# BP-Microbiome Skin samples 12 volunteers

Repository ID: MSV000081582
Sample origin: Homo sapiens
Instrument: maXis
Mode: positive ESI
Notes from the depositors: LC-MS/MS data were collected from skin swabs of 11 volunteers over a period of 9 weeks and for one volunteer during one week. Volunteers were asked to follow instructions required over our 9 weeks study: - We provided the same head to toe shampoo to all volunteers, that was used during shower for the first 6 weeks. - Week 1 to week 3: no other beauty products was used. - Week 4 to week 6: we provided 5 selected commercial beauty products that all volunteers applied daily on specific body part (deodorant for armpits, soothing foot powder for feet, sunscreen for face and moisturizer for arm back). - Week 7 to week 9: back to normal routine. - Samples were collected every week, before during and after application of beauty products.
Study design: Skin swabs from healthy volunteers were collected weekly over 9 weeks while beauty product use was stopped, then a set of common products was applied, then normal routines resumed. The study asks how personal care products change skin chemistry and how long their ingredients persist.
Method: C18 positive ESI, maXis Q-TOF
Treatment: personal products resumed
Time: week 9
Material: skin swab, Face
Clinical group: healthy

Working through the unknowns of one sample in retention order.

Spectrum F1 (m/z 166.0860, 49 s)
strong (>30%): 120.0796 [C8H10N+ loss of CH2O2] 166.0862 [C9H12NO2+ (precursor)]
medium (5-30%): 120.9791 149.0601 [C9H9O2+ loss of NH3] 105.0683 [C8H9+ loss of CH3NO2] 107.0460 121.9870 84.9556 121.0841 129.9514 88.0749 120.1540 120.1148
Identity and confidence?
Likely formula C9H11NO2 ([M+H]+, ion C9H12NO2+). A better scan would help confirm this.
Possible structures (probability): Cinnamic acid, O=C(O)C=Cc1ccccc1 as [M+NH4]+ 14%; Phenylalanine, NC(Cc1ccccc1)C(=O)O as [M+H]+ 8%; something else 78%

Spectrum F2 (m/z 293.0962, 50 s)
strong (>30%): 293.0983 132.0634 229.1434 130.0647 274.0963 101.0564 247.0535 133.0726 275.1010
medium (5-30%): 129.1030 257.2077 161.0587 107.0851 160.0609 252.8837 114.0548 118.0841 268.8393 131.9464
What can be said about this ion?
Ion formula C10H17N2O8+; adduct and structure open. A better scan would help confirm this.

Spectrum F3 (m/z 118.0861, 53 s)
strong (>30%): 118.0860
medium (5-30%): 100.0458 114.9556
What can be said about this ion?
Tentative composition C5H12NO2+. A better scan would help confirm this.

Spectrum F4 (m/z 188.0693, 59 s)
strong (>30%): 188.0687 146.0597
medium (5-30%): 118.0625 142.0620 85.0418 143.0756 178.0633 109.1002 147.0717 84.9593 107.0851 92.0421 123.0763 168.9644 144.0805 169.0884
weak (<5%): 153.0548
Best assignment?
Ion formula C11H10NO2+; adduct and structure open. A better scan would help confirm this.

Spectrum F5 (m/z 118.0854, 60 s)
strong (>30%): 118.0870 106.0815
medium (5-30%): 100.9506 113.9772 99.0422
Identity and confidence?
Tentative composition C5H12NO2+. A better scan would help confirm this.

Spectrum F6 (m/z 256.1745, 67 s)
strong (>30%): 89.0590 [C4H9O2+ (piece *CCOCCO)] 239.1490 [C10H23O6+ loss of NH3] 133.0845 [C6H13O3+ (piece *CCOCCOCCO)] 163.0694 109.1023 [C8H13+] 173.1608 171.0588 210.0432 240.1594
medium (5-30%): 97.0795 193.0156 243.0609
What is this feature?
Likely pentaethylene glycol, OCCOCCOCCOCCOCCO (C10H22O6, [M+NH4]+). A better scan would help confirm this.
Possible structures for C10H22O6 [M+NH4]+ (probability): pentaethylene glycol, OCCOCCOCCOCCOCCO 84%; something else 16%

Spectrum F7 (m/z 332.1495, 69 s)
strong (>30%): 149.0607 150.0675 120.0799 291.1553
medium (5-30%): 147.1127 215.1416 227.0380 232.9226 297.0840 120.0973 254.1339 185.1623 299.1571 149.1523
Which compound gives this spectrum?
Tentative composition C18H22NO5+. Some main peaks are unassigned, so the spectrum may be mixed.

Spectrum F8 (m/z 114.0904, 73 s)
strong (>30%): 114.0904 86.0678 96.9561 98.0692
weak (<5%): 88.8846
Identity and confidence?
Tentative composition C6H12NO+. A better scan would help confirm this.

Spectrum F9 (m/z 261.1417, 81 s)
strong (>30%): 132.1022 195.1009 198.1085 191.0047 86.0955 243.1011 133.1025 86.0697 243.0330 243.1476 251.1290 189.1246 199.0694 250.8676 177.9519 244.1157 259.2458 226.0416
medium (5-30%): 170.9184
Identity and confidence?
Precursor loses NH3 to 244.1157. By mass alone: 86.0955 C5H12N+.

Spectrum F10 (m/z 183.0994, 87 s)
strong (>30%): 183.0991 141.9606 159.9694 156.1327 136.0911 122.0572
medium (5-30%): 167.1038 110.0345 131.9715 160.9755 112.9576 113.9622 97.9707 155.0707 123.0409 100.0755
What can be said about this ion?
Likely inorganic or metal-containing ion. A better scan would help confirm this.

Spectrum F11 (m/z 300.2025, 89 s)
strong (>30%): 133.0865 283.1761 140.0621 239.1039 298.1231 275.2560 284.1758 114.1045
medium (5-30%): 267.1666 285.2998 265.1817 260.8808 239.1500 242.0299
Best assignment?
Tentative composition C12H30NO7+. A better scan would help confirm this.

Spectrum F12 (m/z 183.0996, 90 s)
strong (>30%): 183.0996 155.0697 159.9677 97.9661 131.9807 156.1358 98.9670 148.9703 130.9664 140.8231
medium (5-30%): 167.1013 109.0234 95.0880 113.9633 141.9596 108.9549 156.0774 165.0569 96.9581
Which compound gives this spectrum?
Likely inorganic or metal-containing ion. A better scan would help confirm this.

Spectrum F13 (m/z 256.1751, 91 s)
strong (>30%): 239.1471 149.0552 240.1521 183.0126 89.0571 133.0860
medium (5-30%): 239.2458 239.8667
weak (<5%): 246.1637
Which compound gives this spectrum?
Ion formula C10H26NO6+; adduct and structure open. A better scan would help confirm this. Some main peaks are unassigned, so the spectrum may be mixed.

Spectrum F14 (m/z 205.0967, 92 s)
strong (>30%): 188.0706 [C11H10NO2+ loss of NH3] 205.0972 [C11H13N2O2+ (precursor)] 146.0579
medium (5-30%): 130.0828 145.9287 187.1368 118.0635 83.0190 146.9631 181.9679 159.0869 170.0571 203.0465 177.0116 188.1143 189.0709 185.9855 186.9519
What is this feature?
Likely formula C11H12N2O2 ([M+H]+, ion C11H13N2O2+).
Possible structures for C11H12N2O2 [M+H]+ (probability): 2-(1H-indol-3-ylmethylamino)acetic acid, O=C(O)CNCc1c[nH]c2ccccc12 18%; Tryptophan, NC(Cc1c[nH]c2ccccc12)C(=O)O 10%; something else 72%

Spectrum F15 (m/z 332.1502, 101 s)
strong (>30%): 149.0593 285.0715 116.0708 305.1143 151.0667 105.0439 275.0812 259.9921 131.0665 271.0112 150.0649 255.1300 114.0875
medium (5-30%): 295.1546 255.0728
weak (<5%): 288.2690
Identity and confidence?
Tentative composition C18H22NO5+. A better scan would help confirm this. Some main peaks are unassigned, so the spectrum may be mixed.

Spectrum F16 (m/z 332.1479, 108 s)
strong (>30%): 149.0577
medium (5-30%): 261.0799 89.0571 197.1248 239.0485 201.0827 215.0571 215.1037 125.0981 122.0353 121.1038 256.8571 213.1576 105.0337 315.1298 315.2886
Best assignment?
Ion formula C18H22NO5+; adduct and structure open. A better scan would help confirm this. Some main peaks are unassigned, so the spectrum may be mixed.

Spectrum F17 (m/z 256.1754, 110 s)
strong (>30%): 239.1475 [C10H23O6+ loss of NH3] 133.0845 [C6H13O3+ (piece *CCOCCOCCO)]
medium (5-30%): 240.1554 89.0602 [C4H9O2+ (piece *CCOCCO)] 163.0681 139.1108 [C9H15O+] 95.0821 240.0976 157.1197 139.1319 111.1173 [C8H15+]
weak (<5%): 237.2139
Which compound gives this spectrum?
Likely pentaethylene glycol, OCCOCCOCCOCCOCCO (C10H22O6, [M+NH4]+).
Possible structures for C10H22O6 [M+NH4]+ (probability): pentaethylene glycol, OCCOCCOCCOCCOCCO 84%; something else 16%

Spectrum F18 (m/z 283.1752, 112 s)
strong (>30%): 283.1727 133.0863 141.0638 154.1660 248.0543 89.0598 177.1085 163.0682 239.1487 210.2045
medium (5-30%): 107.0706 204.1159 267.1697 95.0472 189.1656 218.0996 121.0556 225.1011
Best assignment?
Likely formula C12H26O7 ([M+H]+, ion C12H27O7+). Some main peaks are unassigned, so the spectrum may be mixed.

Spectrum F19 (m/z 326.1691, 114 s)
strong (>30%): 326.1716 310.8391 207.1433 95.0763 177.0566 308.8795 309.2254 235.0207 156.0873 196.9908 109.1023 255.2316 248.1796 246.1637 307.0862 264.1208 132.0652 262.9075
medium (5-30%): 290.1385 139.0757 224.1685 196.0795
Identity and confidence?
By mass alone: 132.0652 C5H10NO3+, 109.1023 C8H13+.

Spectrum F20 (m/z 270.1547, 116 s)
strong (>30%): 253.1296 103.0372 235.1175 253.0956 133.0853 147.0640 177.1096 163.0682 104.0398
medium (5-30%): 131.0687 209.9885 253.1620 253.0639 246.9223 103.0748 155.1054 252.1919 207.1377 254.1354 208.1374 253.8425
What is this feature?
Precursor loses H2O + NH3 to 235.1175.

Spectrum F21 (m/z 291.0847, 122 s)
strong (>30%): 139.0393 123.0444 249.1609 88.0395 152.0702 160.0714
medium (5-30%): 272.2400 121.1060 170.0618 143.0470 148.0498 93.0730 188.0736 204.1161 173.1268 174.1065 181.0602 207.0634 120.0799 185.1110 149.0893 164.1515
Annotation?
By mass alone: 88.0395 C3H6NO2+.

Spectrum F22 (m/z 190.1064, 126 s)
strong (>30%): 144.1018 [C7H14NO2+ loss of CH2O2] 190.1087 [C8H16NO4+ (precursor)]
medium (5-30%): 172.0957 [C8H14NO3+ loss of H2O] 118.0863 [C5H12NO2+ loss of C3H4O2] 158.9641 143.9972 93.0711 [C7H9+ loss of CH7NO4] 144.1288 158.0356 161.0613 173.1032 115.0770 172.0325 145.1086 152.9761 171.0977 149.0212 165.9827 145.1517
What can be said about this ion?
Tentative composition C8H16NO4+. Likely class: Carboxylic acids and derivatives.
